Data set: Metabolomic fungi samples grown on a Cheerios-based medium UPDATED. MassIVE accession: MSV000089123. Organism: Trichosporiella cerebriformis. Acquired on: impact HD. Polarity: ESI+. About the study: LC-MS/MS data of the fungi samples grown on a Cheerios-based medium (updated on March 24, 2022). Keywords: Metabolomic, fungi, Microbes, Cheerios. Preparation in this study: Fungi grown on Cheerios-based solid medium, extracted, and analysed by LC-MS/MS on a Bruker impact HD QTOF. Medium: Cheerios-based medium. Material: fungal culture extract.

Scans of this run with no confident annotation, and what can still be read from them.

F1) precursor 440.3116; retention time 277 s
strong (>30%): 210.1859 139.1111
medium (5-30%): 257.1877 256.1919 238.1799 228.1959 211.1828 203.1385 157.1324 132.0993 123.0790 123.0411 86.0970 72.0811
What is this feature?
C23H42N3O5+; most likely C23H41N3O5 as [M+H]+. No structure assigned.

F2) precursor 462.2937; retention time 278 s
strong (>30%): 462.2936 [precursor] 349.2093
medium (5-30%): 350.2179 255.1250 173.1327 [C13H17+] 123.0823 119.0829 99.0443 [C5H7O2+] 97.0641 [C6H9O+]
weak (<5%): 459.3202 174.1367 149.0574 [C7H10NaO2+] 137.0955 [C9H13O+] 135.0767
Which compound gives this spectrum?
Ion formula probably C23H41N3NaO5+.
Candidates for C23H41N3O5 [M+Na]+, with the chance of each: CCC(C)C1NC(=O)C(C(C)C)NC(=O)CCCCCCCC(=O)NCCCOC1=O 22%; CCC(C)C1NC(=O)C(C(C)C)NC(=O)CCCCCCCC(=O)NC(C)COC1=O 16%; Beauveriolide VI, CCCCC(C)C1CC(=O)NC(C(C)C)C(=O)NC(C)C(=O)NC(CC(C)C)C(=O)O1 16%; Beauveriolide V, CCCCC(C)C1CC(=O)NC(C(C)C)C(=O)NC(C)C(=O)NC(C(C)CC)C(=O)O1 10%; something else 36%

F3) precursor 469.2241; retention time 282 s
strong (>30%): 242.0923 [C13H12N3O2+]
medium (5-30%): 469.2217 [precursor] 267.1190 243.0964 214.0981 [C14H14O2+•] 198.1258 [C14H16N+] 172.0755 [C11H10NO+] 163.1104 [C11H15O+] 130.0645 [C9H8N+]
weak (<5%): 401.1573 [C23H21N4O3+] 237.1079 215.0980 209.0770 123.0799
Annotation?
C28H29N4O3+; most likely C28H28N4O3 as [M+H]+. No structure assigned. Class: Indoles and derivatives.
Candidates for C28H28N4O3 [M+H]+, with the chance of each: 5-N-Acetylardeemin, C=CC(C)(C)C12CC3c4nc5ccccc5c(=O)n4C(C)C(=O)N3C1N(C(C)=O)c1ccccc12 49%; something else 51%

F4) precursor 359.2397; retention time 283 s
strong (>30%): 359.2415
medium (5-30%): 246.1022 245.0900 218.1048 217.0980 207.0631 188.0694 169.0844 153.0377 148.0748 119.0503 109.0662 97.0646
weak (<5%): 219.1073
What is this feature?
No confident formula. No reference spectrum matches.

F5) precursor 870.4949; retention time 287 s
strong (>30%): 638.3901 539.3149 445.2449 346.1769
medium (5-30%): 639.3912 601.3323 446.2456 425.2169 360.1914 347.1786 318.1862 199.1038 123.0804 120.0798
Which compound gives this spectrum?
By mass alone: 120.0798 C8H10N+. No confident formula. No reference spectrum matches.

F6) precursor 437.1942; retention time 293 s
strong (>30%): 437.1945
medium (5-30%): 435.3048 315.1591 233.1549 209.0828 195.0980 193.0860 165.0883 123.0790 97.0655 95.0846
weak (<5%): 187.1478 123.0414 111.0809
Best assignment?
By mass alone: 111.0809 C7H11O+, 95.0846 C7H11+. No confident formula. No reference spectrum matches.

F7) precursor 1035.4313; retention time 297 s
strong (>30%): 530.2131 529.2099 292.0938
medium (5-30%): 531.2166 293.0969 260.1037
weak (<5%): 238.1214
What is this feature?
The ion is C64H60N4NaO8+. Some main peaks are unassigned, so the spectrum may be mixed.

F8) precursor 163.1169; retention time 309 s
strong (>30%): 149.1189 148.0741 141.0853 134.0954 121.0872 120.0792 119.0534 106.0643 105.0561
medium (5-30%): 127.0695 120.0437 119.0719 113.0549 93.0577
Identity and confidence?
No confident formula. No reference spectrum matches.

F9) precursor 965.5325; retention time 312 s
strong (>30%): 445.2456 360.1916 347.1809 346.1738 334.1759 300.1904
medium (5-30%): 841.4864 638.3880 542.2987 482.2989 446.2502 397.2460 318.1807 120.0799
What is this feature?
By mass alone: 120.0799 C8H10N+. Possible markers: 120.0799 (phenylalanine immonium). No confident formula. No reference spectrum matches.

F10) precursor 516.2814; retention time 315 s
strong (>30%): 334.1769 231.1483 [C14H19N2O+]
medium (5-30%): 335.1822 260.1509 259.1432 [C15H19N2O2+] 232.1515 223.1054 197.0790 [C10H13O4+] 183.1115 [C9H15N2O2+] 181.0820 155.1168 [C8H15N2O+] 137.0567 120.0803 [C8H10N+] 84.0804 [C5H10N+]
What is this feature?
C26H38N5O6+; most likely C26H37N5O6 as [M+H]+. No structure assigned.

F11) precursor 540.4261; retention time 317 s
strong (>30%): 340.3212 [C21H42NO2+] 283.2633 [C18H35O2+]
medium (5-30%): 540.4266 [precursor] 366.3369 [C23H44NO2+] 341.3239 284.2665 123.1162 [C9H15+] 102.0908 [C5H12NO+]
weak (<5%): 342.3280 300.2909 81.0697
Identity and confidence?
C31H58NO6+; most likely C31H57NO6 as [M+H]+. No structure assigned. Class: Fatty Acyls.
Candidates for C31H57NO6 [M+H]+, with the chance of each: CCCCCCCCCCCCCCCC(=O)OCCN1C(C)(C)CC(OC(=O)CCC(=O)O)CC1(C)C (in silico) 23%; something else 77%

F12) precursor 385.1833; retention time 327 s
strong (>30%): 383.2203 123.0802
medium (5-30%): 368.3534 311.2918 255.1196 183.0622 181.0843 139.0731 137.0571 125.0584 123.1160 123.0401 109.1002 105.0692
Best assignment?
Ion formula probably C19H29O8+. A better scan would help confirm this. Some main peaks are unassigned, so the spectrum may be mixed.

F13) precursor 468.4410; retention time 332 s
strong (>30%): 468.4415 [precursor] 368.3528 [C23H46NO2+] 311.2944 [C20H39O2+]
medium (5-30%): 369.3553 329.3224 328.3202 [C20H42NO2+] 312.2976 133.0851 123.1159 [C9H15+] 102.0918 [C5H12NO+] 89.0599
weak (<5%): 370.3591 223.0936 123.0781
What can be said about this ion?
[M+H]+ of C29H57NO3; a weak lead is CCCCCCCCCCCCCCCCCC(=O)OCCN1C(C)(C)CC(O)CC1(C)C or something close to it. Class: Fatty Acyls.
Candidates for C29H57NO3 [M+H]+, with the chance of each: CCCCCCCCCCCCCCCCCC(=O)OCCN1C(C)(C)CC(O)CC1(C)C 61%; something else 39%

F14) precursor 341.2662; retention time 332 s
strong (>30%): 341.2648 [precursor]
medium (5-30%): 209.0767 183.0616 151.1469 [C11H19+] 149.1325 [C11H17+] 139.0746 [C8H11O2+] 137.0932 123.0798 121.0996 [C9H13+] 111.0798 [C7H11O+] 109.1011 [C8H13+] 107.0857 [C8H11+] 105.0328 [C7H5O+] 97.0642 [C6H9O+]
Annotation?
Ion formula probably C20H37O4+. A better scan would help confirm this.

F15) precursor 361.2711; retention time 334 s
strong (>30%): 361.2708 [precursor]
medium (5-30%): 169.0850 [C9H13O3+] 147.1150 [C11H15+] 144.0940 137.0939 [C7H14NaO+] 125.0584 [C7H9O2+] 124.0820 123.0793 123.0417 111.0802 [C7H11O+] 109.0996 [C8H13+] 109.0654 97.0654 [C6H9O+] 95.0877
Best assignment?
[M+Na]+ of C21H38O3; a weak lead is 2-methoxyethyl (9Z,12Z)-octadeca-9,12-dienoate, CCCCCC=CCC=CCCCCCCCC(=O)OCCOC or something close to it.
Candidates for C21H38O3 [M+Na]+, with the chance of each: 2-methoxyethyl (9Z,12Z)-octadeca-9,12-dienoate, CCCCCC=CCC=CCCCCCCCC(=O)OCCOC 68%; something else 32%
